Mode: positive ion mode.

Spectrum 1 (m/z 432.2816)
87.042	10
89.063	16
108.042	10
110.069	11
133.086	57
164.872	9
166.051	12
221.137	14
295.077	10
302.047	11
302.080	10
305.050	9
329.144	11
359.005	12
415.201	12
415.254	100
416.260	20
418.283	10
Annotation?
Likely Nonaethylene glycol, OCCOCCOCCOCCOCCOCCOCCOCCOCCO (C18H38O10, [M+NH4]+). Class: Organooxygen compounds. A better scan would help confirm this. (p = 0.79). Elutes at 129 s.
Fragment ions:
- 133.086 C6H13O3+ (*CCOCCOCCO)
- 166.051 C8H8NO3+
- 415.254 C18H39O10+ (loss of NH3)
Chance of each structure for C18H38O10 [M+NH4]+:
- Nonaethylene glycol, OCCOCCOCCOCCOCCOCCOCCOCCOCCO 0.79
- something else 0.21

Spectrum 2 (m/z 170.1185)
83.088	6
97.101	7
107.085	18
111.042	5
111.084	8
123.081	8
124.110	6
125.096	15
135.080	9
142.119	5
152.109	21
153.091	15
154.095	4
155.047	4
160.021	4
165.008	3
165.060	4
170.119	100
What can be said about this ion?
Ion C9H16NO2+, likely [M+H]+ of C9H15NO2; structure open. A better scan would help confirm this. (p = 0.74). Elutes at 130 s.
Fragment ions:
- 97.101 C7H13+ (loss of C2H3NO2)
- 107.085 C8H11+ (loss of CH5NO2)
- 123.081 C8H11O+ (loss of CH5NO)
- 125.096 C8H13O+ (loss of CH3NO)
- 135.080 C9H11O+ (loss of H2O + NH3)
- 152.109 C9H14NO+ (loss of H2O)
- 153.091 C9H13O2+ (loss of NH3)
- 170.119 C9H16NO2+ (precursor)
Chance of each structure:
- 8-amino-7-oxononanoic acid, CC(N)C(=O)CCCCCC(=O)O as [M+H-H2O]+ 0.19
- 9-amino-9-oxononanoic acid, NC(=O)CCCCCCCC(=O)O as [M+H-H2O]+ 0.03
- 1-(aminomethyl)-5-methyl-8-oxabicyclo[3.2.1]octan-3-one, CC12CCC(CN)(CC(=O)C1)O2 as [M+H]+ 0.03
- something else 0.75

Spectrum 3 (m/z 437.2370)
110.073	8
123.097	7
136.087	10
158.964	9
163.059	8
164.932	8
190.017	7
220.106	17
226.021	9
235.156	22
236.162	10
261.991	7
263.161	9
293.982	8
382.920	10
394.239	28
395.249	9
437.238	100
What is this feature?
Best ion formula, uncertain: C18H38NaO10+. Another ion of the same compound would help confirm this. Elutes at 131 s.

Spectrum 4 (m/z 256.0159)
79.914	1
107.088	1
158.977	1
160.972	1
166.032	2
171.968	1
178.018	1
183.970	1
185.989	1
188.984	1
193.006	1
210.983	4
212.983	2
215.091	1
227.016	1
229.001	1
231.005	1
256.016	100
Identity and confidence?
The ion is C9H8Cl2N5+. Elutes at 133 s.

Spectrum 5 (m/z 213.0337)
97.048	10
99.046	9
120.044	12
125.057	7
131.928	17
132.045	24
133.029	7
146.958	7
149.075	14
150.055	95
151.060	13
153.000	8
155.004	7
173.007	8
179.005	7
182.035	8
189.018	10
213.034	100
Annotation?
Tentatively Zonisamide, NS(=O)(=O)Cc1noc2ccccc12 (C8H8N2O3S, [M+H]+). Class: Benzofurans. (p = 0.56). Elutes at 133 s.
Fragment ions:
- 120.044 C7H6NO+ (loss of CH3NO2S)
- 132.045 C8H6NO+ (loss of H3NO2S)
- 133.029 C8H5O2+ (loss of H4N2OS)
- 150.055 C8H8NO2+ (loss of HNOS)
- 153.000 C7H5O2S+ (loss of CH4N2O)
- 213.034 C8H9N2O3S+ (precursor)
Chance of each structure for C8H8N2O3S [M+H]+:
- Zonisamide, NS(=O)(=O)Cc1noc2ccccc12 0.56
- something else 0.44

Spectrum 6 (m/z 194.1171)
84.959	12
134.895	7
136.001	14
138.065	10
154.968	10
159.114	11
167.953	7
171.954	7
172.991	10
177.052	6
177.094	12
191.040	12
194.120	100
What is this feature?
Best ion formula, uncertain: C11H16NO2+. A better scan would help confirm this. Elutes at 135 s.

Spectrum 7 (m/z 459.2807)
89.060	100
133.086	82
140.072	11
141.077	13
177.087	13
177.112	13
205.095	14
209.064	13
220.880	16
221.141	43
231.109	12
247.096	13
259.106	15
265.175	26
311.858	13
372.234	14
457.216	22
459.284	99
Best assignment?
Likely decaethylene glycol, OCCOCCOCCOCCOCCOCCOCCOCCOCCOCCO (C20H42O11, [M+H]+). Elutes at 139 s.

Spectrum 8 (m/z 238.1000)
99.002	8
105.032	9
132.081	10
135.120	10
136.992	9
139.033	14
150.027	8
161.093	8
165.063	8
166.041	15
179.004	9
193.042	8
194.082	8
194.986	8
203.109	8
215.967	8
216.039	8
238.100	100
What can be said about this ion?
The ion is C13H17ClNO+. A better scan would help confirm this. Elutes at 141 s.

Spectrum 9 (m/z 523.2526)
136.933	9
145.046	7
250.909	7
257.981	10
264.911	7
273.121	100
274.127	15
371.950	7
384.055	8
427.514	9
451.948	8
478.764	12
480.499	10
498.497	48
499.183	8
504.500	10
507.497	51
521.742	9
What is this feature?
The ion is C26H36N4NaO6+. Another ion of the same compound would help confirm this. Elutes at 144 s.

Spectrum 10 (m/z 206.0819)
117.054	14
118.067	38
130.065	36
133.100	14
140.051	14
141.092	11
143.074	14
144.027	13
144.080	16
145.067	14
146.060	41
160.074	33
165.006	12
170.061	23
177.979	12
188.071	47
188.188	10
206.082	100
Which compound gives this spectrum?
Likely Indolelactic acid, O=C(O)C(O)Cc1c[nH]c2ccccc12 (C11H11NO3, [M+H]+). Class: Indoles and derivatives. A better scan would help confirm this. (p = 0.85). Elutes at 145 s.
Fragment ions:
- 117.054 C5H9O3+ (loss of C6H3N)
- 130.065 C9H8N+ indolylmethyl (quinolinium)
- 140.051 C10H6N+ (loss of CH6O3)
- 144.080 C10H10N+ (loss of CH2O3)
- 146.060 C9H8NO+ (loss of C2H4O2)
- 170.061 C11H8NO+ (loss of 2 H2O)
- 188.071 C11H10NO2+ (loss of H2O)
- 206.082 C11H12NO3+ (precursor)
Chance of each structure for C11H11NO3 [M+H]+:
- Indolelactic acid, O=C(O)C(O)Cc1c[nH]c2ccccc12 0.85
- something else 0.15

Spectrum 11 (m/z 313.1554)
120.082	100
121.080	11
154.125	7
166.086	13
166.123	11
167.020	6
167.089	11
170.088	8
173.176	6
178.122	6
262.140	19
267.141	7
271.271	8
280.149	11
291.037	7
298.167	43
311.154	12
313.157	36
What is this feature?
[M+H]+ of C18H20N2O3; a weak lead is Phe-Phe, NC(Cc1ccccc1)C(=O)NC(Cc1ccccc1)C(=O)O or something close to it. (p = 0.56). Elutes at 146 s.
Fragment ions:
- 120.082 C8H10N+
- 166.086 C9H12NO2+
- 166.123 C10H16NO+
- 178.122 C11H16NO+
- 313.157 C18H21N2O3+ (precursor)
Chance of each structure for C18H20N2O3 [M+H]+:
- Phe-Phe, NC(Cc1ccccc1)C(=O)NC(Cc1ccccc1)C(=O)O 0.56
- something else 0.44

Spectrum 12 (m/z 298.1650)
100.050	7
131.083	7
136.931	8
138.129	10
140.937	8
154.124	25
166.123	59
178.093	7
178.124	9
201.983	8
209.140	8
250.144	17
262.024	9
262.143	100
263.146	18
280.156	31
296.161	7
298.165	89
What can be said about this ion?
Ion C15H24NO5+, likely [M+H]+ of C15H23NO5; structure open. (p = 0.85). Elutes at 146 s.
Fragment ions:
- 138.129 C9H16N+
- 154.124 C9H16NO+
- 166.123 C10H16NO+
- 178.124 C11H16NO+
- 209.140 C9H21O5+ (loss of C6H3N)
- 250.144 C14H20NO3+ (loss of CH4O2)
- 262.143 C15H20NO3+ (loss of 2 H2O)
- 280.156 C15H22NO4+ (loss of H2O)
Chance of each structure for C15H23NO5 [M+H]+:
- Streptovitacin A, CC1CC(C)(O)CC(C(O)CC2CC(=O)N=C(O)C2)C1=O 0.43
- something else 0.57

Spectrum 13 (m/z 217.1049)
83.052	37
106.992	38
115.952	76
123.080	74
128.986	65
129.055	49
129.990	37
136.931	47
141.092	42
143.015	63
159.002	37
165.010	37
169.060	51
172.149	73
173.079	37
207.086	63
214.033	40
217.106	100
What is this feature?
Best ion formula, uncertain: C8H18NaO5+. Another ion of the same compound would help confirm this. Some main peaks are unassigned, so the spectrum may be mixed. Elutes at 147 s.

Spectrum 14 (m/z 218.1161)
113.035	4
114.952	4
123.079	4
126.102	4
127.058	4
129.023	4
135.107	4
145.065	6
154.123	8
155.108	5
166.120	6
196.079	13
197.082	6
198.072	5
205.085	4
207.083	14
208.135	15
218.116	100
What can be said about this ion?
The ion is C11H17NNaO2+. Another ion of the same compound would help confirm this. Elutes at 151 s.

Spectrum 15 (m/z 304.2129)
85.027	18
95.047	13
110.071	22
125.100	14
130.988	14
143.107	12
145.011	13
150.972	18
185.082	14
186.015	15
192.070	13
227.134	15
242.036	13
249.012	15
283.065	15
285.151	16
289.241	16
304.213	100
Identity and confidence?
Best ion formula, uncertain: C15H30NO5+. A better scan would help confirm this. Some main peaks are unassigned, so the spectrum may be mixed. Elutes at 151 s.

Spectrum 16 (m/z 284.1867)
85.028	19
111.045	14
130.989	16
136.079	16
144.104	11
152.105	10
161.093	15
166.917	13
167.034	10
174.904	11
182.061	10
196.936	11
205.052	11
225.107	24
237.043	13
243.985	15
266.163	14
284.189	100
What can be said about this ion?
Best ion formula, uncertain: C15H26NO4+. A better scan would help confirm this. Some main peaks are unassigned, so the spectrum may be mixed. Elutes at 152 s.

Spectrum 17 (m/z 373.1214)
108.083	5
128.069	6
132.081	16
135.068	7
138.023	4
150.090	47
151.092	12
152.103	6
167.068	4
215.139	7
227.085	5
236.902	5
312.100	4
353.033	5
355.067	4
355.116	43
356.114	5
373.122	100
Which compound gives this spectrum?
Tentatively Hydroxypioglitazone, CC(O)c1ccc(CCOc2ccc(CC3SC(=O)NC3=O)cc2)nc1 (C19H20N2O4S, [M+H]+). Elutes at 154 s.

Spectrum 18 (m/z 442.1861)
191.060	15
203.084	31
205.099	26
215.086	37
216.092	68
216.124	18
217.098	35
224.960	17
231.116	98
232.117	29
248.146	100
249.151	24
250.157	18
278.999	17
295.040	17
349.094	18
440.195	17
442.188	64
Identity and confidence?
Ion C24H28NO7+, likely [M+H]+ of C24H27NO7; structure open. Elutes at 154 s.

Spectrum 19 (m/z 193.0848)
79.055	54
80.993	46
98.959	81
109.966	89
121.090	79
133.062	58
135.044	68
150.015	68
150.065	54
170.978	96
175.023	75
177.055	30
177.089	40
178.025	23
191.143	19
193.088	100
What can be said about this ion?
Best ion formula, uncertain: C11H13O3+. A better scan would help confirm this. Some main peaks are unassigned, so the spectrum may be mixed. Elutes at 157 s.

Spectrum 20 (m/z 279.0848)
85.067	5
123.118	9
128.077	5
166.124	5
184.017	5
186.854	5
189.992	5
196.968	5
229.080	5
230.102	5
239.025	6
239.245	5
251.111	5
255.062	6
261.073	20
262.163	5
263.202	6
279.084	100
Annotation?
Best ion formula, uncertain: C12H16NaO6+. Elutes at 157 s.

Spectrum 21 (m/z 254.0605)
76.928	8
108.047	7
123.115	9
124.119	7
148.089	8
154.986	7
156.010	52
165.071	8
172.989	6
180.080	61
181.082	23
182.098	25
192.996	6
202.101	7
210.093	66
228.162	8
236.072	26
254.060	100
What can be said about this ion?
Ion C10H12N3O3S+, likely [M+H]+ of C10H11N3O3S; structure open. Elutes at 159 s.

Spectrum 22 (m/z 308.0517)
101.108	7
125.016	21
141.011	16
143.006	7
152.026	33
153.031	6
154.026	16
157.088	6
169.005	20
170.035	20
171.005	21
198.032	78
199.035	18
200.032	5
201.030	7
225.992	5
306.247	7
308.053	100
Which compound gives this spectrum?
Likely Clopidogrel carboxylic acid, O=C(O)C(c1ccccc1Cl)N1CCc2sccc2C1 or a close isomer (C15H14ClNO2S, [M+H]+). Class: Carboxylic acids and derivatives. (p = 0.74). Elutes at 159 s.
Fragment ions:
- 125.016 C7H6Cl+
- 141.011 C7H6ClO+
- 152.026 C8H7ClN+
- 169.005 C8H6ClO2+
- 198.032 C9H9ClNO2+
- 200.032 C9H11ClNS+
- 308.053 C15H15ClNO2S+ (precursor)
Chance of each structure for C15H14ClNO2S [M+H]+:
- Clopidogrel carboxylic acid, O=C(O)C(c1ccccc1Cl)N1CCc2sccc2C1 0.45
- O=C(O)C(c1ccc(Cl)cc1)N1CCc2sccc2C1 (in silico) 0.04
- something else 0.51

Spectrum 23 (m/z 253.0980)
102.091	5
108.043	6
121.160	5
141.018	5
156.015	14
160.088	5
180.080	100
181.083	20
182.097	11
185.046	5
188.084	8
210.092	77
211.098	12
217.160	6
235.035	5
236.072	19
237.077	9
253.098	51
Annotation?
Tentatively Oxcarbazepine, NC(=O)N1c2ccccc2CC(=O)c2ccccc21 (C15H12N2O2, [M+H]+). Class: Benzazepines. (p = 0.56). Elutes at 159 s.
Fragment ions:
- 180.080 C13H10N+ (loss of C2H3NO2)
- 182.097 C13H12N+ (loss of C2HNO2)
- 210.092 C14H12NO+ (loss of HNCO)
- 236.072 C15H10NO2+ (loss of NH3)
- 253.098 C15H13N2O2+ (precursor)
Chance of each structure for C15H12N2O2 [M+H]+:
- Oxcarbazepine, NC(=O)N1c2ccccc2CC(=O)c2ccccc21 0.56
- Carbamazepine-10,11-epoxide, NC(=O)N1c2ccccc2C2OC2c2ccccc21 0.19
- something else 0.25

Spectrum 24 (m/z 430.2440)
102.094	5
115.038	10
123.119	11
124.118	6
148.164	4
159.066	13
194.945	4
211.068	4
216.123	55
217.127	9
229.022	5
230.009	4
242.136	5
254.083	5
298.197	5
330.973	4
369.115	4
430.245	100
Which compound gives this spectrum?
Likely COC(=O)CCC(=O)OCCN1C(C)(C)CC(OC(=O)CCC(=O)OC)CC1(C)C (C21H35NO8, [M+H]+). A better scan would help confirm this. (p = 0.73). Elutes at 163 s.
Fragment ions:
- 159.066 C7H11O4+ (*CCOC(=O)CCC(=O)OC)
- 216.123 C10H18NO4+
- 430.245 C21H36NO8+ (precursor)
Chance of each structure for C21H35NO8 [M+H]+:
- COC(=O)CCC(=O)OCCN1C(C)(C)CC(OC(=O)CCC(=O)OC)CC1(C)C 0.73
- something else 0.27

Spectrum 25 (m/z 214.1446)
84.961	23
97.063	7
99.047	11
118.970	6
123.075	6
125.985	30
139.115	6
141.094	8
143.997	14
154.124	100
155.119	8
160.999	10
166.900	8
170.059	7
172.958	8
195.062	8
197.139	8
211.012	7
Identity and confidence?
Best ion formula, uncertain: C11H20NO3+. (p = 0.74). Elutes at 164 s.
Fragment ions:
- 154.124 C9H16NO+ (loss of C2H4O2)

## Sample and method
Organism or sample type: Homo sapiens
Mass spectrometer: maXis 4G
Preparation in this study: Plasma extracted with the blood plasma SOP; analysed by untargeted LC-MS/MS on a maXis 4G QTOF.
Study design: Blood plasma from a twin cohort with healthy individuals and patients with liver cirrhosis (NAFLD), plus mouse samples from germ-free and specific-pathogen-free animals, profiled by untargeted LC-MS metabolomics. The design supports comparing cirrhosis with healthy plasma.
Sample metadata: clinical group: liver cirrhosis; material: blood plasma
Dataset: Nobel twin study blood plasma
Repository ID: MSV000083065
